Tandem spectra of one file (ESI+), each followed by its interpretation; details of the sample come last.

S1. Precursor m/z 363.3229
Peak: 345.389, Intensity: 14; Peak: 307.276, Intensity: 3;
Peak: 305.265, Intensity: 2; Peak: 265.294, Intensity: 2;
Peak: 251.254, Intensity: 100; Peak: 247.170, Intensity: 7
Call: Tentative composition C22H44NaO2+. Another ion of the same compound would help confirm this. Some main peaks are unassigned, so the spectrum may be mixed. tR 1764 s.

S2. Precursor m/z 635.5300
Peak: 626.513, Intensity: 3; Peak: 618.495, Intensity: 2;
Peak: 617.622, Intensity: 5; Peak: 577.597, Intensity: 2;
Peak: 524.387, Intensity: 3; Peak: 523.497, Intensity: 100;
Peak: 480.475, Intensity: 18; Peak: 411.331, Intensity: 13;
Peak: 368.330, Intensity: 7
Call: Likely inorganic or metal-containing ion. This scan alone may not settle the call. (p = 0.78). tR 1766 s.

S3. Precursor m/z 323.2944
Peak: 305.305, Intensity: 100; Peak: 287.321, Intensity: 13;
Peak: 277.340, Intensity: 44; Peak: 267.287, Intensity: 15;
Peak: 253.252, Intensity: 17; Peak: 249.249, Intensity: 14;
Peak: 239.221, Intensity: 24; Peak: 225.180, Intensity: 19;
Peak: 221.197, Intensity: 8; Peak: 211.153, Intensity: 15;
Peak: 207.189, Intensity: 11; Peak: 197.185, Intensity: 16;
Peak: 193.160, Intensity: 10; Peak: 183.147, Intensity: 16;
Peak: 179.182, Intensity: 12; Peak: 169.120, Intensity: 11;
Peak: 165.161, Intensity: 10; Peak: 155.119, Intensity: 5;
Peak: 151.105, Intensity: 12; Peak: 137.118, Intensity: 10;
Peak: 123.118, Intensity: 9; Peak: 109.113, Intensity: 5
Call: Main product ions: 253.252 C17H33O+, 193.160 C13H21O+. Tentative composition C21H39O2+. Some main peaks are unassigned, so the spectrum may be mixed. tR 1768 s.

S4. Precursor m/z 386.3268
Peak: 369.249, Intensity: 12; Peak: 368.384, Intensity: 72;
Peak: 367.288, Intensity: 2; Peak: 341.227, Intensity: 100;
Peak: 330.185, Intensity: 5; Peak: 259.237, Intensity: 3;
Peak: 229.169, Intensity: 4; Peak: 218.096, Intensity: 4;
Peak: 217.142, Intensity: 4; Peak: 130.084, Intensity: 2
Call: Tentative composition C22H44NO4+. This scan alone may not settle the call. Some main peaks are unassigned, so the spectrum may be mixed. tR 1769 s.

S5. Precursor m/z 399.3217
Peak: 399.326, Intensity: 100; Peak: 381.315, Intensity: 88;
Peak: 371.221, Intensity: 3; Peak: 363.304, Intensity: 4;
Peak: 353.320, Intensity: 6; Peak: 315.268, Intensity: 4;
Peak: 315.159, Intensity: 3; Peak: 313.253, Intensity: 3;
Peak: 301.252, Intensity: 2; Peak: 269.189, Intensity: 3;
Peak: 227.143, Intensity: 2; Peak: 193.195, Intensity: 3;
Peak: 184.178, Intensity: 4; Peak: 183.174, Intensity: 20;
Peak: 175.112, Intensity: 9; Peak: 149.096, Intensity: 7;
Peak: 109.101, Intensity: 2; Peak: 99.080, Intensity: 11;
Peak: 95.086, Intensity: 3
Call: Tentative composition C27H43O2+. (p = 0.80). tR 1774 s.

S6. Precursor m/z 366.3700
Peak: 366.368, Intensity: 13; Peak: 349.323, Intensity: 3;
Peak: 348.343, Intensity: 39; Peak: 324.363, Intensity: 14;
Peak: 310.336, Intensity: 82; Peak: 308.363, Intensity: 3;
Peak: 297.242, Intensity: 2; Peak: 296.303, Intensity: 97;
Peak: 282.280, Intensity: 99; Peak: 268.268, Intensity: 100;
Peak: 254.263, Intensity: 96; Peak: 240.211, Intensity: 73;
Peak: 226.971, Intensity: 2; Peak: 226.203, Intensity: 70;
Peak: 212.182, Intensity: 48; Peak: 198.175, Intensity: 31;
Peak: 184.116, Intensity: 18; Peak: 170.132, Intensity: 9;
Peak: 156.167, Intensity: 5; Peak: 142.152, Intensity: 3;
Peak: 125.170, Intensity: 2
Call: Composition C24H48NO+; not identified further. This scan alone may not settle the call. Some main peaks are unassigned, so the spectrum may be mixed. tR 1778 s.

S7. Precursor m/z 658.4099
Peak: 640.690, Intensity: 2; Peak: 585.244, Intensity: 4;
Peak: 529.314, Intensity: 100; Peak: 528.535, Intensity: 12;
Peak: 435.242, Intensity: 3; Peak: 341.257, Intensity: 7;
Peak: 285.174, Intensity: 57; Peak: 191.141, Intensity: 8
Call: Tentative composition C41H56NO6+. This scan alone may not settle the call. tR 1779 s.

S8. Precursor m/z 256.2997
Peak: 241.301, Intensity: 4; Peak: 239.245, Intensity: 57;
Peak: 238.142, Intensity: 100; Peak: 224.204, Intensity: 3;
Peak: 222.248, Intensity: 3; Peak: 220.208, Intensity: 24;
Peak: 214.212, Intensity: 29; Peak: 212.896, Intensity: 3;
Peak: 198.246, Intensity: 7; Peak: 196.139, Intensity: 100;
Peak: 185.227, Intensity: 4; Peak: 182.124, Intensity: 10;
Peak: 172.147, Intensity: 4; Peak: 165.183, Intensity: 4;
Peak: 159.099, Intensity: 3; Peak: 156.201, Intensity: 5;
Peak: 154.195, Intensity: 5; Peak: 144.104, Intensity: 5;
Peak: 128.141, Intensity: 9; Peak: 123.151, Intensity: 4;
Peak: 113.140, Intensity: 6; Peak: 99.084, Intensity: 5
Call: Tentative composition C17H38N+. Some main peaks are unassigned, so the spectrum may be mixed. tR 1780 s.

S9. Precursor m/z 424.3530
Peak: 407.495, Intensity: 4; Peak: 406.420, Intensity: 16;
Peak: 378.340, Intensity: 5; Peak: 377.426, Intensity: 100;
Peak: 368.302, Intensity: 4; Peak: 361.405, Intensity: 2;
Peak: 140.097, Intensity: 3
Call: Tentative composition C24H46N3O3+. Some main peaks are unassigned, so the spectrum may be mixed. tR 1783 s.

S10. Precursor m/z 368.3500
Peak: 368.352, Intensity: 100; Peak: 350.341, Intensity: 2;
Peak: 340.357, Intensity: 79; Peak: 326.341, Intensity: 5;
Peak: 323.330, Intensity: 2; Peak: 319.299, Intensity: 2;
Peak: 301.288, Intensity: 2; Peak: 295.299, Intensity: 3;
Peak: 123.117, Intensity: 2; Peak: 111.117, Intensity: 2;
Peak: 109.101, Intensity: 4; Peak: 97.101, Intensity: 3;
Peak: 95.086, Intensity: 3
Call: Mass differences fit CO to 340.357. Tentative composition C23H46NO2+. (p = 0.81). tR 1783 s.

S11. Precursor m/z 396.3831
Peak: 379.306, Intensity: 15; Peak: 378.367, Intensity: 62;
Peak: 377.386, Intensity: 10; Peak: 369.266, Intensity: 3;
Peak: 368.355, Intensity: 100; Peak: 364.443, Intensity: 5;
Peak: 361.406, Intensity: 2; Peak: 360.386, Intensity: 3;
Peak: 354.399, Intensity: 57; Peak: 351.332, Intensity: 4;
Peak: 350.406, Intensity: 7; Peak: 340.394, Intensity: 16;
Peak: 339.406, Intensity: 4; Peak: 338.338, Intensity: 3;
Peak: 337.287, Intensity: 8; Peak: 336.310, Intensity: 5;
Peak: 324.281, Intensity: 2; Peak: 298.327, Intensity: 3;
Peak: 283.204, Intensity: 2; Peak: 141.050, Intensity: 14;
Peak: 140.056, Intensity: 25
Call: Tentative composition C25H50NO2+. tR 1785 s.

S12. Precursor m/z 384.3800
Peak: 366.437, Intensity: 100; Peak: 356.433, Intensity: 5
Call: Tentative composition C24H50NO2+. This scan alone may not settle the call. Some main peaks are unassigned, so the spectrum may be mixed. tR 1787 s.

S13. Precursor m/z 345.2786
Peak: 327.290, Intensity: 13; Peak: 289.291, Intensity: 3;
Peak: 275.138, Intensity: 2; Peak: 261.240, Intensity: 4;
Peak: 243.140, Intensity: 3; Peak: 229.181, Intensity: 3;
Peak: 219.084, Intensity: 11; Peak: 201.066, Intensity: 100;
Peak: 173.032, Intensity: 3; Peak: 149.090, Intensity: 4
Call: Tentative composition C23H37O2+. This scan alone may not settle the call. Some main peaks are unassigned, so the spectrum may be mixed. tR 1788 s.

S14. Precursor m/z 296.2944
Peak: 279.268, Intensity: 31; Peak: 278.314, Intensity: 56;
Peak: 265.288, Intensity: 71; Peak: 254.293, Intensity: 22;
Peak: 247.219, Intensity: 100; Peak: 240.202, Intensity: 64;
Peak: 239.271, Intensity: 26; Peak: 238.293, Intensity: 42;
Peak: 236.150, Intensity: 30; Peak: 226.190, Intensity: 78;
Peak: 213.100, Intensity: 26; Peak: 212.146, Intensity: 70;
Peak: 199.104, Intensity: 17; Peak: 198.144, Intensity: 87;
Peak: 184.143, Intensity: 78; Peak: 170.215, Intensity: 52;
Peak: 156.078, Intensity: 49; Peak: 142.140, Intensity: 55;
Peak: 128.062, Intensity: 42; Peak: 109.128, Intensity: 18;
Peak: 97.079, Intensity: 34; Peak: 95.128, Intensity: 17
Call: Mass differences fit NH3 to 279.268. Tentative composition C19H38NO+. Some main peaks are unassigned, so the spectrum may be mixed. tR 1788 s.

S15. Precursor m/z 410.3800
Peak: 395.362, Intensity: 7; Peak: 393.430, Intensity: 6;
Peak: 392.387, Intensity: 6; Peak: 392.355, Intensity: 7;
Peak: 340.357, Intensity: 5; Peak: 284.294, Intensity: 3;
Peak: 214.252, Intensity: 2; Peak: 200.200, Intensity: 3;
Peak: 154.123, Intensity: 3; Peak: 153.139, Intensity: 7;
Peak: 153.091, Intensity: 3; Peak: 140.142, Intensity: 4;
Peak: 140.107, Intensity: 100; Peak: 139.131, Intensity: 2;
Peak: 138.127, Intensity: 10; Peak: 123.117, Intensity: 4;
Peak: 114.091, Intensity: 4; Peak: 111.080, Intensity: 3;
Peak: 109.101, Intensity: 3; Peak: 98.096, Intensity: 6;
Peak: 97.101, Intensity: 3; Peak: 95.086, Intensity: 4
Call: Fragments with one fitting formula: 153.139 C9H17N2+, 138.127 C9H16N+, 98.096 C6H12N+. tR 1790 s.

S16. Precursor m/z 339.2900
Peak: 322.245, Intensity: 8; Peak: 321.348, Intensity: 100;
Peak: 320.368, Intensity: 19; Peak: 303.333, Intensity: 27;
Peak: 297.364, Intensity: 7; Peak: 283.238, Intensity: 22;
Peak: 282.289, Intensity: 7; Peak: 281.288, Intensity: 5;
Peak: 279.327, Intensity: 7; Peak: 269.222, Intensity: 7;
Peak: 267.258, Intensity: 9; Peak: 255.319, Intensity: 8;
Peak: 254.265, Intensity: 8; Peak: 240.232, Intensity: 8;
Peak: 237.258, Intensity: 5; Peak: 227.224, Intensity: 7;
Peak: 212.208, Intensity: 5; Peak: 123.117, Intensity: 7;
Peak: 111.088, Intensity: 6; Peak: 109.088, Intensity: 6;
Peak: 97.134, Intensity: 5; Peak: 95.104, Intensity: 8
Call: Tentative composition C21H39O3+. This scan alone may not settle the call. Some main peaks are unassigned, so the spectrum may be mixed. tR 1793 s.

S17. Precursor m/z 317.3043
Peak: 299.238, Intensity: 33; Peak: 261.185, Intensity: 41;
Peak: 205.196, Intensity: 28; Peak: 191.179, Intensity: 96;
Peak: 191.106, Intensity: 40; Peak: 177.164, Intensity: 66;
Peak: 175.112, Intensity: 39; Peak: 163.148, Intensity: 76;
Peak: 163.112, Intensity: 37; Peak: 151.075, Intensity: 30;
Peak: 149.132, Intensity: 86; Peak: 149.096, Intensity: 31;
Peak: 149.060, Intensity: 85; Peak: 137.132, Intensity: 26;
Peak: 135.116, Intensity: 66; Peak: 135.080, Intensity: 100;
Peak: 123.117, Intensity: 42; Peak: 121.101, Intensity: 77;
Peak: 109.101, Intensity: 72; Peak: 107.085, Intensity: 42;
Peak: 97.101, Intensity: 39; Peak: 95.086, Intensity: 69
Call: Tentative composition C19H41O3+. This scan alone may not settle the call. tR 1793 s.

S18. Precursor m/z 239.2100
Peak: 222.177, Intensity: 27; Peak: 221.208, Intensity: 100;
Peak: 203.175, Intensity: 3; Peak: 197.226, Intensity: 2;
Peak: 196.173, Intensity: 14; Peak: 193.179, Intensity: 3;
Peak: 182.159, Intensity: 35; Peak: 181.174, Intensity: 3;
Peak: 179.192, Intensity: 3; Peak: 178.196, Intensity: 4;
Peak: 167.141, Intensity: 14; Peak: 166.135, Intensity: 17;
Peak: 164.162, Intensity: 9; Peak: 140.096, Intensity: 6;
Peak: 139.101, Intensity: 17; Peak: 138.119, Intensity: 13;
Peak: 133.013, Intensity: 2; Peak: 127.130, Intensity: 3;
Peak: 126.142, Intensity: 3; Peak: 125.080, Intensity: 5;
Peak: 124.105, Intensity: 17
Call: Tentative composition C14H27N2O+. This scan alone may not settle the call. Some main peaks are unassigned, so the spectrum may be mixed. tR 1796 s.

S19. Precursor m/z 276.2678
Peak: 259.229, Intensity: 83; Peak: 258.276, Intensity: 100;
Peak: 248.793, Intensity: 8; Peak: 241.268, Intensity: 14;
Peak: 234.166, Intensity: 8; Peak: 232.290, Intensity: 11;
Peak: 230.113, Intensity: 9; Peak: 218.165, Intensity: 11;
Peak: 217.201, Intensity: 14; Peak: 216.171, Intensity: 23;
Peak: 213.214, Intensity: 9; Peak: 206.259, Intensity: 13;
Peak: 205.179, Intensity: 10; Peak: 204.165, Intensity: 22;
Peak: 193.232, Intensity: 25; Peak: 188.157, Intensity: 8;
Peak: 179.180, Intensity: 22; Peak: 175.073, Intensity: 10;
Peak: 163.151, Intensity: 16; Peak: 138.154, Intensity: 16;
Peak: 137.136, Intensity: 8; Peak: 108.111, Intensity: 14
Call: Tentative composition C19H34N+. tR 1797 s.

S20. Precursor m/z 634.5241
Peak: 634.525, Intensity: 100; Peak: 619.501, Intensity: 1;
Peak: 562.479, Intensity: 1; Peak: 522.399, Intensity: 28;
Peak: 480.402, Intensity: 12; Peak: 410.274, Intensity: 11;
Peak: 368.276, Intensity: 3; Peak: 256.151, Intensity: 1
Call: Likely inorganic or metal-containing ion. This scan alone may not settle the call. (p = 0.78). tR 1800 s.

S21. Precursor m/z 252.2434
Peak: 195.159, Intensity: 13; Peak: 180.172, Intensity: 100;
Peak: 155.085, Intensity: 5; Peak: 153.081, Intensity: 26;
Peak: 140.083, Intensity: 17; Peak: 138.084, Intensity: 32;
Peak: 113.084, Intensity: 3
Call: Composition C15H30N3+; not identified further. This scan alone may not settle the call. Some main peaks are unassigned, so the spectrum may be mixed. tR 1801 s.

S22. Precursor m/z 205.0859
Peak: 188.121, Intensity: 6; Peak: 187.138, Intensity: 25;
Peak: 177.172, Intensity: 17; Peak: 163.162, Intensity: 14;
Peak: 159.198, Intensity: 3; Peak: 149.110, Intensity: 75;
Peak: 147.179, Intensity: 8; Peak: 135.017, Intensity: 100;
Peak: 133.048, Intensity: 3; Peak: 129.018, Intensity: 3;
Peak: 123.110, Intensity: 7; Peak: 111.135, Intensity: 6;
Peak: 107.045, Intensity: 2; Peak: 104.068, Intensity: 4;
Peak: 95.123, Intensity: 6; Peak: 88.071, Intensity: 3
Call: Tentative composition C12H13O3+. This scan alone may not settle the call. Some main peaks are unassigned, so the spectrum may be mixed. tR 1802 s.

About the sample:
Species: Homo sapiens
MS platform: LTQ Orbitrap Velos
Preparation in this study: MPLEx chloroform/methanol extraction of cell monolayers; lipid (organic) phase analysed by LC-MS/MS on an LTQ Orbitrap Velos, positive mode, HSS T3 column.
Sample: material: primary human airway epithelial cells; time: 36 h; method: lipidomics LC-MS/MS positive mode, HSS T3 column, LTQ Orbitrap Velos; treatment: mock infection
Study: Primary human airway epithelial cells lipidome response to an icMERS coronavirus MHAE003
